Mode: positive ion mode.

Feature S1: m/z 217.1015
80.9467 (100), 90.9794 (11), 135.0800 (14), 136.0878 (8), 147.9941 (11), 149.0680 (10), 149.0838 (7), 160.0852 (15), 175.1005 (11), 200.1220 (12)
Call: Likely inorganic or metal-containing ion. This scan alone may not settle the call. It comes off at 594 s.

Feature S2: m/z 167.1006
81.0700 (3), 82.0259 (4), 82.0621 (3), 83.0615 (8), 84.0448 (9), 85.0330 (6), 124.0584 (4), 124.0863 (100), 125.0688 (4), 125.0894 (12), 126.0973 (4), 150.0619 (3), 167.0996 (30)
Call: C8H12N3O+; most likely C8H11N3O as [M+H]+. No structure assigned. What was isolated is the M+1 isotope of that ion. It comes off at 594 s.

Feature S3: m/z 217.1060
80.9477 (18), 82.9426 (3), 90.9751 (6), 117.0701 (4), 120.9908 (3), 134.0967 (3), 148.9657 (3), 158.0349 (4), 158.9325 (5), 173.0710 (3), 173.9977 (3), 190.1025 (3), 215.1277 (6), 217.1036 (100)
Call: Likely inorganic or metal-containing ion. This scan alone may not settle the call. It comes off at 595 s.

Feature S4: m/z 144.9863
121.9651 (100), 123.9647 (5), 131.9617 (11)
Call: Ion formula probably C5H2N2NaS+. Much of the strong signal is not assigned to this ion. It comes off at 596 s.

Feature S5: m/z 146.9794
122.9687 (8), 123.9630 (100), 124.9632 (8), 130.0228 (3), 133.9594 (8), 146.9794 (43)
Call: Likely inorganic or metal-containing ion. It comes off at 599 s.

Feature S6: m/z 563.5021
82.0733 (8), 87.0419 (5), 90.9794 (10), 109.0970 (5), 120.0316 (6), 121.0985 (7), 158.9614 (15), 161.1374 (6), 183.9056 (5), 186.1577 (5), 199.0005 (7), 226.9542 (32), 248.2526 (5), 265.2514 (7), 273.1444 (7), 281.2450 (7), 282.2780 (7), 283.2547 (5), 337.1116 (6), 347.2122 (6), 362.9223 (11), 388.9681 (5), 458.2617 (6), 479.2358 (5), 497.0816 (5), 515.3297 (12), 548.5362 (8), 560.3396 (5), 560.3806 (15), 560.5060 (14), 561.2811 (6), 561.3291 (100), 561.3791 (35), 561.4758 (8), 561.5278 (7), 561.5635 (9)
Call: Ion formula probably C36H67O4+. This scan alone may not settle the call. Much of the strong signal is not assigned to this ion. It comes off at 604 s.

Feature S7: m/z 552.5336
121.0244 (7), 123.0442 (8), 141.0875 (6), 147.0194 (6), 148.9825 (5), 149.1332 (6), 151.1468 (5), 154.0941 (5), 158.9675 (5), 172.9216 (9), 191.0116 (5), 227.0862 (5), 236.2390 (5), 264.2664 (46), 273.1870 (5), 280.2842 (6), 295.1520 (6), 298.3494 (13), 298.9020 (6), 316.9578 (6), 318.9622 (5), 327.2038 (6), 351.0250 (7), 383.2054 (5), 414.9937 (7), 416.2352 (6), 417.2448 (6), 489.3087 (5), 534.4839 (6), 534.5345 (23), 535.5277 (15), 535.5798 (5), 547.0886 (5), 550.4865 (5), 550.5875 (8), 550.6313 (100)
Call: Ion formula C35H70NO3+; adduct and structure open. This scan alone may not settle the call. It comes off at 604 s.

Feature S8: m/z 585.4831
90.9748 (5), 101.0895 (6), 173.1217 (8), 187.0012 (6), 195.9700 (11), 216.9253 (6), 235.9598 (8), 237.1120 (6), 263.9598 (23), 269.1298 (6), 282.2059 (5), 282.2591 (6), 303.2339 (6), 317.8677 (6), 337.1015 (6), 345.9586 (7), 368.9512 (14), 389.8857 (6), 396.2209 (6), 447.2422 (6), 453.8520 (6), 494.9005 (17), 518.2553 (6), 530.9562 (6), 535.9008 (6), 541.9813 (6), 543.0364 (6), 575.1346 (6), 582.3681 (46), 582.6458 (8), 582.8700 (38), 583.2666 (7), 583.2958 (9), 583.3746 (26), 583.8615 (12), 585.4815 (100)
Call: Ion formula probably C36H66NaO4+. This scan alone may not settle the call. Much of the strong signal is not assigned to this ion. It comes off at 605 s.

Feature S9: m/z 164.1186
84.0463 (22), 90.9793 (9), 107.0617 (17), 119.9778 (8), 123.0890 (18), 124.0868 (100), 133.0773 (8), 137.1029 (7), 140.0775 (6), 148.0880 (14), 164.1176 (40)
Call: C9H14N3+; most likely C9H13N3 as [M+H]+. No structure assigned. It comes off at 607 s.
Peaks: 164.1176 = precursor | 148.0880 = C8H10N3+ loss of CH4 | 133.0773 = C8H9N2+ loss of CH5N | 124.0868 = C6H10N3+ loss of C3H4 | 107.0617 = C6H7N2+ loss of C3H7N

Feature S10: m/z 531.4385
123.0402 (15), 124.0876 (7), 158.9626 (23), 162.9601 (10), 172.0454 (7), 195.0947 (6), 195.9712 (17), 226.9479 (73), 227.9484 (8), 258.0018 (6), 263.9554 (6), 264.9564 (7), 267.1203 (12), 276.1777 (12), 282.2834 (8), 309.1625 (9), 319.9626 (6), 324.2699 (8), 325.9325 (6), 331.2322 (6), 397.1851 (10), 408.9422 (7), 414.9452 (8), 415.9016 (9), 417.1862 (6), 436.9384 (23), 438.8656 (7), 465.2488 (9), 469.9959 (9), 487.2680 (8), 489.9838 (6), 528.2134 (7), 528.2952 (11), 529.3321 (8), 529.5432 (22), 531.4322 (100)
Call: Ion formula probably C32H60NaO4+. This ion alone may not settle the call. It comes off at 608 s.

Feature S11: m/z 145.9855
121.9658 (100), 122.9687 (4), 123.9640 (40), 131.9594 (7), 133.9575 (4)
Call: Likely inorganic or metal-containing ion. It comes off at 609 s.

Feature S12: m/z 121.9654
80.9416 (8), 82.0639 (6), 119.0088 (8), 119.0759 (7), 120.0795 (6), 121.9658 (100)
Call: Likely inorganic or metal-containing ion. This scan alone may not settle the call. It comes off at 615 s.

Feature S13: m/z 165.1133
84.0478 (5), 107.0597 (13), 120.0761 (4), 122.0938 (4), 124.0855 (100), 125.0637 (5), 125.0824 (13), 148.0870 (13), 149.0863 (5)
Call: Ion formula probably C8H13N4+. This scan alone may not settle the call. It comes off at 616 s.
Peaks: 148.0870 = C8H10N3+ loss of NH3 | 125.0824 = C5H9N4+ loss of C3H4 | 124.0855 = C6H10N3+ loss of C2H3N | 107.0597 = C6H7N2+ loss of C2H6N2

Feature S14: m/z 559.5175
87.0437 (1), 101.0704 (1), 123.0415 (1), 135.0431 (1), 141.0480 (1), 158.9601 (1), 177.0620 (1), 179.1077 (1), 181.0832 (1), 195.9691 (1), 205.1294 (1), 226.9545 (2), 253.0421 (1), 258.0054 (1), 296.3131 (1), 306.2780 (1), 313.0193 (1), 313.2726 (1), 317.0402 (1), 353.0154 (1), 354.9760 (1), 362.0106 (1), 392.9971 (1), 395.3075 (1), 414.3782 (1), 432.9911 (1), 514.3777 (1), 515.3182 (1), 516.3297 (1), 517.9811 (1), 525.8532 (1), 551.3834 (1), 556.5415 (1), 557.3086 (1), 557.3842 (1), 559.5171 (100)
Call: Ion formula probably C34H68N2NaO2+. This ion alone may not settle the call. It comes off at 619 s.

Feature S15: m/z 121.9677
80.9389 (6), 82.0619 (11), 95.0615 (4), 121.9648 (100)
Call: Likely inorganic or metal-containing ion. This scan alone may not settle the call. It comes off at 625 s.

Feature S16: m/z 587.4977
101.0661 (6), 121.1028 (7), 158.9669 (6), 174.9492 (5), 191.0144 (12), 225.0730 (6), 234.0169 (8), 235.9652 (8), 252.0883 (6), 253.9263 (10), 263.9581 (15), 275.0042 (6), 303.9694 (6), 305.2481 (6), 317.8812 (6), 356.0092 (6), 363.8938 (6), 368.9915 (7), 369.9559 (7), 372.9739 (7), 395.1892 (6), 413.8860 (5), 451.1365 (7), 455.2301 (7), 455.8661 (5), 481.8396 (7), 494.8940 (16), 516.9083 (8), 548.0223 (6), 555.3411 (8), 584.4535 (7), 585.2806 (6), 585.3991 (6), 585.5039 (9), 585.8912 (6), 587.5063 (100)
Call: Ion formula probably C36H68NaO4+. This ion alone may not settle the call. It comes off at 625 s.

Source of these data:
Source: Homo sapiens
Mass spectrometer: impact
Run details: method: C18 reverse phase, ESI positive, Maxis Impact HD; extract: ethanol-water (9:1); material: feces; clinical group: healthy; time: day 0
Title: Malawi Legume Study
